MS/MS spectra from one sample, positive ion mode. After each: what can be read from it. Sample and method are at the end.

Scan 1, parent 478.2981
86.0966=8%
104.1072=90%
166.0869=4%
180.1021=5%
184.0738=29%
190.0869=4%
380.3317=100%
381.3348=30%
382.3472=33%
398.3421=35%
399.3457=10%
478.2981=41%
Mass differences fit SO3 to 398.3421. Fragments with one fitting formula: 104.1072 C5H14NO+, 86.0966 C5H12N+. Candidate ion formulas, none certain: C27H44NO4S+ (74% of fragment height). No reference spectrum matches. Observed at 222 s.

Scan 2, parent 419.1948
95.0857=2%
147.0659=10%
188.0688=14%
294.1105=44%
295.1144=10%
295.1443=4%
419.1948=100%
Best ion formula, uncertain: C23H28N2NaO4+. Observed at 223 s.
Peak assignments: 419.1948 precursor; 295.1443 C18H19N2O2+; 294.1105 C16H17NNaO3+; 188.0688 C9H11NNaO2+; 147.0659 C6H11O4+; 95.0857 C7H11+

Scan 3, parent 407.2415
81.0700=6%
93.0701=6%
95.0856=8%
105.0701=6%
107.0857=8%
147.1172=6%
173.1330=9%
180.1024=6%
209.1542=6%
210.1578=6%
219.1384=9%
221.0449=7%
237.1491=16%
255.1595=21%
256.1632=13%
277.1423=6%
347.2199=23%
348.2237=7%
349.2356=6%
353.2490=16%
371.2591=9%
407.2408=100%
Best ion formula, uncertain: C21H36NaO6+. Observed at 223 s.
Peak assignments: 407.2408 precursor; 349.2356 C19H34NaO4+ (loss of C2H2O2); 347.2199 C19H32NaO4+ (loss of C2H4O2); 277.1423 C14H22NaO4+; 255.1595 C14H23O4+; 237.1491 C14H21O3+; 219.1384 C14H19O2+; 209.1542 C13H21O2+; 173.1330 C13H17+; 147.1172 C11H15+; 107.0857 C8H11+; 105.0701 C8H9+; 95.0856 C7H11+; 93.0701 C7H9+; 81.0700 C6H9+

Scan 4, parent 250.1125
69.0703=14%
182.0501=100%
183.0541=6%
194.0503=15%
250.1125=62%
Tentatively N-(3-methylbut-2-enyl)-2-methylsulfanyl-7H-purin-6-amine, CSc1nc(NCC=C(C)C)c2[nH]cnc2n1 (C11H15N5S, [M+H]+). Observed at 224 s.
Peak assignments: 250.1125 precursor; 194.0503 C7H8N5S+ (loss of C4H8); 182.0501 C6H8N5S+ (loss of C5H8); 69.0703 C5H9+
Possible structures for C11H15N5S [M+H]+ (probability): 0.62 N-(3-methylbut-2-enyl)-2-methylsulfanyl-7H-purin-6-amine, CSc1nc(NCC=C(C)C)c2[nH]cnc2n1; 0.38 none of these

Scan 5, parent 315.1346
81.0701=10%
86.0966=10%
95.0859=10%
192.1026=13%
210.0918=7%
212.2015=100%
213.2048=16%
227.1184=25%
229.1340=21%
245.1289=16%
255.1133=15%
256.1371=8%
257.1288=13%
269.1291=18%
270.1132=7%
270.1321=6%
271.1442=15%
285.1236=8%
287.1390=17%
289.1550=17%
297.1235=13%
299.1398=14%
Best ion formula, uncertain: C17H19N2O4+. This spectrum alone may not be enough to confirm it. Observed at 224 s.
Peak assignments: 297.1235 C17H17N2O3+ (loss of H2O); 287.1390 C16H19N2O3+ (loss of CO); 285.1236 C16H17N2O3+ (loss of CH2O); 271.1442 C16H19N2O2+ (loss of CO2); 270.1132 C16H16NO3+ (loss of CH3NO); 269.1291 C16H17N2O2+ (loss of CH2O2); 257.1288 C15H17N2O2+ (loss of C2H2O2); 255.1133 C15H15N2O2+ (loss of C2H4O2); 245.1289 C14H17N2O2+ (loss of C3H2O2); 229.1340 C14H17N2O+ (loss of C3H2O3); 227.1184 C14H15N2O+ (loss of C3H4O3); 210.0918 C14H12NO+; 192.1026 C11H14NO2+; 95.0859 C7H11+; 86.0966 C5H12N+; 81.0701 C6H9+

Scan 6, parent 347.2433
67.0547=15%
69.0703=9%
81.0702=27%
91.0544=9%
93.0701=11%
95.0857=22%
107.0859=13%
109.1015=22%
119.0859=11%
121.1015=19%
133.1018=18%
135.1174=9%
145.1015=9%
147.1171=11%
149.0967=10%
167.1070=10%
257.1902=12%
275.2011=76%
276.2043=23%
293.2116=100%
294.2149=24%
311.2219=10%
C18H35O6+; most likely C18H34O6 as [M+H]+. No structure assigned. Likely class: Fatty Acyls. Observed at 226 s.
Peak assignments: 311.2219 C18H31O4+ (loss of 2 H2O); 293.2116 C18H29O3+ (loss of 3 H2O); 275.2011 C18H27O2+ (loss of H8O4); 257.1902 C18H25O+ (loss of H10O5); 167.1070 C10H15O2+; 149.0967 C10H13O+; 147.1171 C11H15+; 145.1015 C11H13+; 135.1174 C10H15+; 133.1018 C10H13+; 121.1015 C9H13+; 119.0859 C9H11+; 109.1015 C8H13+; 107.0859 C8H11+; 95.0857 C7H11+; 93.0701 C7H9+; 91.0544 C7H7+; 81.0702 C6H9+; 69.0703 C5H9+; 67.0547 C5H7+
Possible structures for C18H34O6 [M+H]+ (probability): 0.30 Phloionic acid, O=C(O)CCCCCCCC(O)C(O)CCCCCCCC(=O)O; 0.70 none of these

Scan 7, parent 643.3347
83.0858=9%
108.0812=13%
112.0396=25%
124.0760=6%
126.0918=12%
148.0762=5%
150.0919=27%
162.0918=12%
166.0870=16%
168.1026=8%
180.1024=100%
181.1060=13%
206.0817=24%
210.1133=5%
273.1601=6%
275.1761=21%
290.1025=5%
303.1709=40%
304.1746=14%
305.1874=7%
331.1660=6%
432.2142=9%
Fragments with one fitting formula: 168.1026 C9H14NO2+, 166.0870 C9H12NO2+, 150.0919 C9H12NO+, 126.0918 C7H12NO+, 124.0760 C7H10NO+, 112.0396 C5H6NO2+, 108.0812 C7H10N+, 83.0858 C6H11+. Candidate ion formulas, none certain: C33H47N4O9+ (100% of fragment height). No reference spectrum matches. Observed at 227 s.

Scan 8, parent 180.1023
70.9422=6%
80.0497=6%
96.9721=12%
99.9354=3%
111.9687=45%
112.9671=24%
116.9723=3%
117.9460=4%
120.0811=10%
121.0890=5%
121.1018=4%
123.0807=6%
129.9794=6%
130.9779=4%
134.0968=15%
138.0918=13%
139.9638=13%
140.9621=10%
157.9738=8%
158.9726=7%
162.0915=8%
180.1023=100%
Best ion formula, uncertain: C10H14NO2+. Observed at 227 s.

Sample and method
Sample origin: Homo sapiens
Instrument: Q Exactive
Method: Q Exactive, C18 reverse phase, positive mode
Material: feces
Treatment: omnivore diet
Extract: methanol-water (1:1)
Material form: aqueous
Project: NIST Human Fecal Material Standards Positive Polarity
